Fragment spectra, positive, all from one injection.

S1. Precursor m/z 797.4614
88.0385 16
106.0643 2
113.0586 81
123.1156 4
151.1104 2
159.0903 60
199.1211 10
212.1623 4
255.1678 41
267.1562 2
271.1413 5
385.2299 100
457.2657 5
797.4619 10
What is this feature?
Fragments with one fitting formula: 159.0903 C10H11N2+, 113.0586 C6H9O2+, 88.0385 C3H6NO2+. No confident formula. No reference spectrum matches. RT 364 s.

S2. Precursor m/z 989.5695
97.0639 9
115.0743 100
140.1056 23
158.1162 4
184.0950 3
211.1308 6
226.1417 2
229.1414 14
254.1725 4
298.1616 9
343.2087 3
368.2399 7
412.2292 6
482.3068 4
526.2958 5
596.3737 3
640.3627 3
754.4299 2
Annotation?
Fragments with one fitting formula: 140.1056 C8H14NO+, 115.0743 C6H11O2+, 97.0639 C6H9O+. No confident formula. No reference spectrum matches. RT 359 s.

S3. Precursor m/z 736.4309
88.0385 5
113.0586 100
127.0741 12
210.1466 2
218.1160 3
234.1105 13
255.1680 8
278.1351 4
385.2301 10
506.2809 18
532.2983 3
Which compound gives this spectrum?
Fragments with one fitting formula: 127.0741 C7H11O2+, 113.0586 C6H9O2+. No confident formula. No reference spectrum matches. RT 360 s.

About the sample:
Organism or sample type: Homo sapiens
Acquired on: Q Exactive
Clinical group: no disease reported
Extract: methanol-water (1:1)
Material: tooth powder
Method: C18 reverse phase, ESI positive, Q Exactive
Dataset: phase2 1000 teeth
Repository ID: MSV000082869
